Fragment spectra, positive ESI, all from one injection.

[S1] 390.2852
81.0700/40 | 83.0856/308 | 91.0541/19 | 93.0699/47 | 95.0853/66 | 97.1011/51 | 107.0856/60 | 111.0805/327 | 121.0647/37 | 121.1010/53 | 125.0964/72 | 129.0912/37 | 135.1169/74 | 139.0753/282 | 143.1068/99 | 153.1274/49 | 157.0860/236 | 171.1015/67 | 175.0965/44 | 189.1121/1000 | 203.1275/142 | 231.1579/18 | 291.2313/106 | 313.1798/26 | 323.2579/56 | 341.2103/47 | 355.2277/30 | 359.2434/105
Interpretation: Ion C20H40NO6+, likely [M+NH4]+ of C20H36O6; structure open. RT = 10.7 min.
Annotated peaks: 359.2434 C19H35O6+ (CH5N lost) | 291.2313 C19H31O2+ (CH9NO4 lost) | 203.1275 C10H19O4+ | 189.1121 C9H17O4+ | 175.0965 C8H15O4+ | 171.1015 C9H15O3+ | 157.0860 C8H13O3+ | 153.1274 C10H17O+ | 143.1068 C8H15O2+ | 139.0753 C8H11O2+ | 135.1169 C10H15+ | 125.0964 C8H13O+ | 121.1010 C9H13+ | 111.0805 C7H11O+ | 107.0856 C8H11+ | 97.1011 C7H13+ | 95.0853 C7H11+ | 93.0699 C7H9+ | 83.0856 C6H11+ | 81.0700 C6H9+

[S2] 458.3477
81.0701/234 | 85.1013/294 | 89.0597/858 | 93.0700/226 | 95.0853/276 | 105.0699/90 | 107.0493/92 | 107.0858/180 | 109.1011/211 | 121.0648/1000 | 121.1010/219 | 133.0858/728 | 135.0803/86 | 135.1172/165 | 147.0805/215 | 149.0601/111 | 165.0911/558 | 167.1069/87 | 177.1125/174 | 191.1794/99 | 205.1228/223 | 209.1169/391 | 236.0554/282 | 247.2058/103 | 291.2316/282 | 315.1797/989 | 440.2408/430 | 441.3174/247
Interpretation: [M+NH4]+ of C25H44O6; a weak lead is CCCCCCCCCc1ccc(OCCOCCOCCOCCOCCO)cc1 or something close to it. Likely class: Benzene and substituted derivatives. RT = 10.7 min.
Structure candidates for C25H44O6 [M+NH4]+, most likely first: CCCCCCC(C)(C)c1ccc(OCCOCCOCCOCCOCCO)cc1 (0.28) | CCCCCCCCCc1ccc(OCCOCCOCCOCCOCCO)cc1 (0.14) | not listed (0.58)
Annotated peaks: 315.1797 C16H27O6+ | 247.2058 C17H27O+ | 209.1169 C12H17O3+ | 205.1228 C13H17O2+ | 191.1794 C14H23+ | 167.1069 C10H15O2+ | 165.0911 C10H13O2+ | 149.0601 C9H9O2+ | 147.0805 C10H11O+ | 135.1172 C10H15+ | 135.0803 C9H11O+ | 121.1010 C9H13+ | 121.0648 C8H9O+ | 109.1011 C8H13+ | 107.0858 C8H11+ | 107.0493 C7H7O+ | 105.0699 C8H9+ | 95.0853 C7H11+ | 93.0700 C7H9+ | 85.1013 C6H13+ | 81.0701 C6H9+

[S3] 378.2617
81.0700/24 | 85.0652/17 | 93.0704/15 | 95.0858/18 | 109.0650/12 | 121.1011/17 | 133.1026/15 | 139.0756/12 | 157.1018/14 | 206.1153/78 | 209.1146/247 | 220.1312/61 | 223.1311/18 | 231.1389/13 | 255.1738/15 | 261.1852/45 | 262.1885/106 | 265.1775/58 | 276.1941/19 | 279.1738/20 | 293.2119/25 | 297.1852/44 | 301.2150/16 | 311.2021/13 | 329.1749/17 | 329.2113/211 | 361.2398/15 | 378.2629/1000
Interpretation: Tentative composition C20H37NNaO4+. RT = 10.8 min.
Annotated peaks: 378.2629 C20H37NNaO4+ precursor | 293.2119 C18H29O3+ (C2H8NNaO lost) | 276.1941 C15H27NNaO2+ | 265.1775 C14H26NaO3+ | 261.1852 C17H25O2+ | 255.1738 C18H23O+ | 223.1311 C11H20NaO3+ | 220.1312 C11H19NNaO2+ | 209.1146 C10H18NaO3+ | 206.1153 C10H17NNaO2+ | 157.1018 C12H13+ | 139.0756 C8H11O2+ | 121.1011 C9H13+ | 109.0650 C7H9O+ | 95.0858 C7H11+ | 93.0704 C7H9+ | 85.0652 C5H9O+ | 81.0700 C6H9+

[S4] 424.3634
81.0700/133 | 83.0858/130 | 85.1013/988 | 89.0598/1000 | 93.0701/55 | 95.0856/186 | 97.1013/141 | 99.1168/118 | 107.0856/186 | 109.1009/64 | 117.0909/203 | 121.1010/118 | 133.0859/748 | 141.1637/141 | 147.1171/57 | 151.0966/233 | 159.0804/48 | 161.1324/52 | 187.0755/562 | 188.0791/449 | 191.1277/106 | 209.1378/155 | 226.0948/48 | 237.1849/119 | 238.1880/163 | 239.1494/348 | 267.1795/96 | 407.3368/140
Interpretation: [M+NH4]+ of C22H46O6; a weak lead is CCCCCCC(C)CCCCOCCOCCOCCOCCOCCO or something close to it. Likely class: Organooxygen compounds. RT = 10.9 min.
Structure candidates for C22H46O6 [M+NH4]+, most likely first: Laureth-5, CCCCCCCCCCCCOCCOCCOCCOCCOCCO (0.30) | CCCCCCCC(C)CCCOCCOCCOCCOCCOCCO (0.11) | CCCCCCCCC(C)CCOCCOCCOCCOCCOCCO (0.07) | CCCCCCC(C)CCCCOCCOCCOCCOCCOCCO (0.03) | not listed (0.49)
Annotated peaks: 407.3368 C22H47O6+ (NH3 lost) | 267.1795 C12H27O6+ | 239.1494 C10H23O6+ | 209.1378 C9H21O5+ | 191.1277 C9H19O4+ | 161.1324 C12H17+ | 151.0966 C6H15O4+ | 147.1171 C11H15+ | 141.1637 C10H21+ | 121.1010 C9H13+ | 117.0909 C6H13O2+ | 109.1009 C8H13+ | 107.0856 C8H11+ | 99.1168 C7H15+ | 97.1013 C7H13+ | 95.0856 C7H11+ | 93.0701 C7H9+ | 85.1013 C6H13+ | 83.0858 C6H11+ | 81.0700 C6H9+

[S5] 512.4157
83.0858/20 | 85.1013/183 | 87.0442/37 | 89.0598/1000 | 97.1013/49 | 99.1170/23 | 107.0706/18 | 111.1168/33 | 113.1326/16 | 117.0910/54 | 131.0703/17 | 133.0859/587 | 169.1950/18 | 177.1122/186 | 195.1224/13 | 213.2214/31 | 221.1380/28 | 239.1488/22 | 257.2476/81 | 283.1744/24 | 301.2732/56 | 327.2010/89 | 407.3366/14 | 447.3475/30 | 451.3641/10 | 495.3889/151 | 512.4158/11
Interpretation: Likely Dodecylheptaglycol, CCCCCCCCCCCCOCCOCCOCCOCCOCCOCCOCCO or a close isomer (C26H54O8, [M+NH4]+). Likely class: Organooxygen compounds. RT = 10.9 min.
Structure candidates for C26H54O8 [M+NH4]+, most likely first: Dodecylheptaglycol, CCCCCCCCCCCCOCCOCCOCCOCCOCCOCCOCCO (0.70) | not listed (0.30)
Annotated peaks: 512.4158 C26H58NO8+ precursor | 495.3889 C26H55O8+ (NH3 lost) | 327.2010 C14H31O8+ | 257.2476 C16H33O2+ | 177.1122 C8H17O4+ | 133.0859 C6H13O3+ | 117.0910 C6H13O2+ | 97.1013 C7H13+ | 89.0598 C4H9O2+ | 85.1013 C6H13+

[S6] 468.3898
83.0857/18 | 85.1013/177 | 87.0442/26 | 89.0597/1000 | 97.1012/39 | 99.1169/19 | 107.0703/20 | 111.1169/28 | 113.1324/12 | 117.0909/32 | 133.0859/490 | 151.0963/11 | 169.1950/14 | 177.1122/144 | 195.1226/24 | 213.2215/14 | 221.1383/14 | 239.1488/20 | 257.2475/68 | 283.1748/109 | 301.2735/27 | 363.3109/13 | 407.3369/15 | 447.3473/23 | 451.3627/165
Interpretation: Ion C24H54NO7+, likely [M+NH4]+ of C24H50O7; structure open. Likely class: Organooxygen compounds. RT = 10.9 min.
Structure candidates for C24H50O7 [M+NH4]+, most likely first: Hexaethylene glycol monododecyl ether, CCCCCCCCCCCCOCCOCCOCCOCCOCCOCCO (0.38) | CCCCCCCCCCC(C)OCCOCCOCCOCCOCCOCCO (in silico) (0.05) | not listed (0.57)
Annotated peaks: 451.3627 C24H51O7+ (NH3 lost) | 283.1748 C12H27O7+ | 257.2475 C16H33O2+ | 85.1013 C6H13+

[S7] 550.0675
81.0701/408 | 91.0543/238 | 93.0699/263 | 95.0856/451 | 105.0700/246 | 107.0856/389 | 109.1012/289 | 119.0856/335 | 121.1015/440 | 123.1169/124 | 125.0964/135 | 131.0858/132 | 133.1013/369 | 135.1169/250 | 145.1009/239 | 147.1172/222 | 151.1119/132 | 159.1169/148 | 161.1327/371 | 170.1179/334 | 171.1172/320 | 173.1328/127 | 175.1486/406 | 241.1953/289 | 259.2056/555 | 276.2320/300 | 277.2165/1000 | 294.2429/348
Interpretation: Small ions: 173.1328 C13H17+, 171.1172 C13H15+, 170.1179 C9H16NO2+, 161.1327 C12H17+, 159.1169 C12H15+, 151.1119 C10H15O+, 147.1172 C11H15+, 145.1009 C11H13+, 135.1169 C10H15+, 133.1013 C10H13+, 131.0858 C10H11+, 125.0964 C8H13O+, 123.1169 C9H15+, 121.1015 C9H13+, 119.0856 C9H11+, 109.1012 C8H13+, 107.0856 C8H11+, 105.0700 C8H9+, 95.0856 C7H11+, 93.0699 C7H9+, 91.0543 C7H7+, 81.0701 C6H9+. Often a marker: 91.0543 (benzyl or tropylium); isomers are possible. Formula: undetermined. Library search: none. RT = 10.9 min

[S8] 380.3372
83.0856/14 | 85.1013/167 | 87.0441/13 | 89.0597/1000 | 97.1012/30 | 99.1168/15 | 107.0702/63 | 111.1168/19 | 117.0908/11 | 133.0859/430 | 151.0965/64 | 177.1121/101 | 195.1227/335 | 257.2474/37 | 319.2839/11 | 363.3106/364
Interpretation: Likely 3,6,9,12-Tetraoxatetracosan-1-ol, CCCCCCCCCCCCOCCOCCOCCOCCO or a close isomer (C20H42O5, [M+NH4]+). Likely class: Organooxygen compounds. RT = 10.9 min.
Structure candidates for C20H42O5 [M+NH4]+, most likely first: 3,6,9,12-Tetraoxatetracosan-1-ol, CCCCCCCCCCCCOCCOCCOCCOCCO (0.83) | 2-[2-[2-[2-(3-methylundecoxy)ethoxy]ethoxy]ethoxy]ethanol, CCCCCCCCC(C)CCOCCOCCOCCOCCO (0.06) | not listed (0.11)
Annotated peaks: 363.3106 C20H43O5+ (NH3 lost) | 195.1227 C8H19O5+ | 151.0965 C6H15O4+ | 107.0702 C4H11O3+ | 85.1013 C6H13+

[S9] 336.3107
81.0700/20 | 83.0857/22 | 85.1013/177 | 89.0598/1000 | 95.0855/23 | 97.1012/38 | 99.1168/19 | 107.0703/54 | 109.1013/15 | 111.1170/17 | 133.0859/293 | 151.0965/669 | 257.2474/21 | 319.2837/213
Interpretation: Likely Triethylene Glycol Monododecyl Ether, CCCCCCCCCCCCOCCOCCOCCO or a close isomer (C18H38O4, [M+NH4]+). Likely class: Organooxygen compounds. RT = 10.9 min.
Structure candidates for C18H38O4 [M+NH4]+, most likely first: Triethylene Glycol Monododecyl Ether, CCCCCCCCCCCCOCCOCCOCCO (0.72) | 2-[2-[2-(10-methylundecoxy)ethoxy]ethoxy]ethanol, CC(C)CCCCCCCCCOCCOCCOCCO (0.06) | 2-[2-[2-(3-methylundecoxy)ethoxy]ethoxy]ethanol, CCCCCCCCC(C)CCOCCOCCOCCO (0.05) | 2-[2-[2-(9-methylundecoxy)ethoxy]ethoxy]ethanol, CCC(C)CCCCCCCCOCCOCCOCCO (0.04) | 2-[2-[2-(5-methylundecoxy)ethoxy]ethoxy]ethanol, CCCCCCC(C)CCCCOCCOCCOCCO (0.03) | not listed (0.10)
Annotated peaks: 319.2837 C18H39O4+ (NH3 lost) | 151.0965 C6H15O4+ | 107.0703 C4H11O3+ | 85.1013 C6H13+

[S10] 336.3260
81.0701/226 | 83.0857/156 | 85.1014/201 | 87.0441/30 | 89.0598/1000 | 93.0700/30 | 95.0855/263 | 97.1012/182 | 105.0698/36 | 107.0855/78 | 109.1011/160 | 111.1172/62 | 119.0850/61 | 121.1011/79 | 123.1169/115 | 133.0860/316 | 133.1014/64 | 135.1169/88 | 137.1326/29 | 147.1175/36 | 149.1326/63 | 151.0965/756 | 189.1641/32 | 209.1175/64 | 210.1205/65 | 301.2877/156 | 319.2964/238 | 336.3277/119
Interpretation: Tentative composition C22H42NO+. This scan alone may not settle the call. Some main peaks are unassigned, so the spectrum may be mixed. RT = 10.9 min

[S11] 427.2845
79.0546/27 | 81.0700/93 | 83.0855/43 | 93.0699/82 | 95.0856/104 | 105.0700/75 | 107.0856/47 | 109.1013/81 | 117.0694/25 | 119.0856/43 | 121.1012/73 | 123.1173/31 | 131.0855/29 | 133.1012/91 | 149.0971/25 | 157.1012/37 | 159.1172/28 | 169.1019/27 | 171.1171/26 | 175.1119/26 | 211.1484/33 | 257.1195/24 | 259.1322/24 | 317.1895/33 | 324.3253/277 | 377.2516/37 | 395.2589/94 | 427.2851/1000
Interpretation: Tentative composition C27H39O4+. RT = 10.9 min.
Annotated peaks: 427.2851 C27H39O4+ precursor | 395.2589 C26H35O3+ (CH4O lost) | 259.1322 C16H19O3+ | 211.1484 C16H19+ | 175.1119 C12H15O+ | 171.1171 C13H15+ | 169.1019 C13H13+ | 159.1172 C12H15+ | 157.1012 C12H13+ | 133.1012 C10H13+ | 131.0855 C10H11+ | 123.1173 C9H15+ | 121.1012 C9H13+ | 119.0856 C9H11+ | 117.0694 C9H9+ | 109.1013 C8H13+ | 107.0856 C8H11+ | 105.0700 C8H9+ | 95.0856 C7H11+ | 93.0699 C7H9+ | 83.0855 C6H11+ | 81.0700 C6H9+ | 79.0546 C6H7+

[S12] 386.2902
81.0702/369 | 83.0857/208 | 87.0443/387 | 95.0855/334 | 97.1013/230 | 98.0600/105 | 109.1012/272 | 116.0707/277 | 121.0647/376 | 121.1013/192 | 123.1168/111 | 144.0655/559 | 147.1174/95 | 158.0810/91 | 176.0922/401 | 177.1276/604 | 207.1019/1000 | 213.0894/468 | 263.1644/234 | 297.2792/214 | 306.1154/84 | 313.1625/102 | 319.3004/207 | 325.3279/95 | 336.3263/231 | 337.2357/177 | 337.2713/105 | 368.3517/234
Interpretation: Tentative composition C21H40NO5+. RT = 11.0 min.
Annotated peaks: 337.2357 C20H33O4+ (CH7NO lost) | 297.2792 C19H37O2+ (C2H3NO3 lost) | 207.1019 C12H15O3+ | 177.1276 C12H17O+ | 176.0922 C7H14NO4+ | 158.0810 C7H12NO3+ | 147.1174 C11H15+ | 144.0655 C6H10NO3+ | 123.1168 C9H15+ | 121.1013 C9H13+ | 121.0647 C8H9O+ | 116.0707 C5H10NO2+ | 109.1012 C8H13+ | 98.0600 C5H8NO+ | 97.1013 C7H13+ | 95.0855 C7H11+ | 87.0443 C4H7O2+ | 83.0857 C6H11+ | 81.0702 C6H9+

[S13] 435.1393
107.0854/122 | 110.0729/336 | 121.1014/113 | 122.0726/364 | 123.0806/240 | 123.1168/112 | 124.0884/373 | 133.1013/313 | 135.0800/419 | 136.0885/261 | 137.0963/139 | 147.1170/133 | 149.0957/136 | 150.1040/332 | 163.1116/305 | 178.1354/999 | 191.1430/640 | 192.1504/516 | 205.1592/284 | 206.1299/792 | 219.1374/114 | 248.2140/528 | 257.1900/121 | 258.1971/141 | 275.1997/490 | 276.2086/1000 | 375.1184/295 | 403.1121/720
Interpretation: Neutral losses: CH4O to 403.1121, C2H4O2 to 375.1184. Small ions: 163.1116 C11H15O+, 147.1170 C11H15+, 137.0963 C9H13O+, 133.1013 C10H13+, 123.1168 C9H15+, 123.0806 C8H11O+, 121.1014 C9H13+, 107.0854 C8H11+. Formula candidates: C20H28BrN4O2+ (100% of fragment height). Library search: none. RT = 11.0 min

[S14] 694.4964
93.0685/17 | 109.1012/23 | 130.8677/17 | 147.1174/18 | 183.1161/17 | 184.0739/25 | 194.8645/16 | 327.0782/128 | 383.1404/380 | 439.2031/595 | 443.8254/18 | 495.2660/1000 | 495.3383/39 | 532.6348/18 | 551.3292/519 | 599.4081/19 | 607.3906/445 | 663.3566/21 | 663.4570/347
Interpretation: Formula candidates: C43H69NO4P+ (88% of fragment height). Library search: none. RT = 11.0 min

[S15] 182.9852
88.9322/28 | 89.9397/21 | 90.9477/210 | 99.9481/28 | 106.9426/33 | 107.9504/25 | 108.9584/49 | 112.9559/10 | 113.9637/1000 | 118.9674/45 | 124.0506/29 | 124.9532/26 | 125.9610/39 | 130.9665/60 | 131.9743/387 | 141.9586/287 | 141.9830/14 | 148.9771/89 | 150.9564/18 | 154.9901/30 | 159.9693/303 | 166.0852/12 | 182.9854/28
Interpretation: Likely iron adduct ion: FeC5H7N2O2+. RT = 11.0 min

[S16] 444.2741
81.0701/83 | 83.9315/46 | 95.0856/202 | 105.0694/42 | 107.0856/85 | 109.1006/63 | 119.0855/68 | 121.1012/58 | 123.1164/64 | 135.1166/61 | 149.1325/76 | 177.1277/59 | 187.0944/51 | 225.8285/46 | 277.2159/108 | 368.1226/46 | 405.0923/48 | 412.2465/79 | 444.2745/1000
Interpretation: Neutral losses: CH4O to 412.2465. Formula candidates: C26H38NO5+ (77% of fragment height). Assuming C26H38NO5+: fragments: 412.2465 C25H34NO4+, 277.2159 C18H29O2+, 177.1277 C12H17O+, 149.1325 C11H17+, 135.1166 C10H15+, 123.1164 C9H15+, 121.1012 C9H13+, 119.0855 C9H11+, 109.1006 C8H13+, 107.0856 C8H11+, 105.0694 C8H9+, 95.0856 C7H11+, 81.0701 C6H9+. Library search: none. RT = 11.0 min

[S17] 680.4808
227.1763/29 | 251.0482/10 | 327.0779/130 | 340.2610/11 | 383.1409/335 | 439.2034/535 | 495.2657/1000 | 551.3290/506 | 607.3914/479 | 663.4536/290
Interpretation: Likely Tris(2,4-di-tert-butylphenyl)phosphate, CC(C)(C)c1ccc(OP(=O)(Oc2ccc(C(C)(C)C)cc2C(C)(C)C)Oc2ccc(C(C)(C)C)cc2C(C)(C)C)c(C(C)(C)C)c1 (C42H63O4P, [M+NH4]+). Likely class: Organic phosphoric acids and derivatives. RT = 11.0 min.
Structure candidates for C42H63O4P [M+NH4]+, most likely first: Tris(2,4-di-tert-butylphenyl)phosphate, CC(C)(C)c1ccc(OP(=O)(Oc2ccc(C(C)(C)C)cc2C(C)(C)C)Oc2ccc(C(C)(C)C)cc2C(C)(C)C)c(C(C)(C)C)c1 (0.84) | not listed (0.16)
Annotated peaks: 663.4536 C42H64O4P+ (NH3 lost) | 607.3914 C38H56O4P+ (C4H11N lost) | 551.3290 C34H48O4P+ | 495.2657 C30H40O4P+ | 439.2034 C26H32O4P+ | 383.1409 C22H24O4P+ | 327.0779 C18H16O4P+

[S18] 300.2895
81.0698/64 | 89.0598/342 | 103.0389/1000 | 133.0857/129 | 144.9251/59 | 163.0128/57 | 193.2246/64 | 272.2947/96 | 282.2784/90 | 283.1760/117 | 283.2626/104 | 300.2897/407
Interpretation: The ion is C18H38NO2+. Possibly formed in the source. Some main peaks are unassigned, so the spectrum may be mixed. RT = 11.0 min

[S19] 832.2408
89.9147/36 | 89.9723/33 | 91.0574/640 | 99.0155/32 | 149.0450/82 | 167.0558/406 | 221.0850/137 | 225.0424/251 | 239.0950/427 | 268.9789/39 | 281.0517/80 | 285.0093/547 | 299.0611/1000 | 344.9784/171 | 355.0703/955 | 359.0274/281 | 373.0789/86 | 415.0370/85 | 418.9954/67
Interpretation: Reads as siloxane background ion. RT = 11.0 min

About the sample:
Source given for the study: environmental samples
MS platform: Q Exactive
Method: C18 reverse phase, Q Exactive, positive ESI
Extract: solid phase extraction (PPL), methanol
Material: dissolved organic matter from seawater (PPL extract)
Data set: Lab ETNP 2017 and 2018
MassIVE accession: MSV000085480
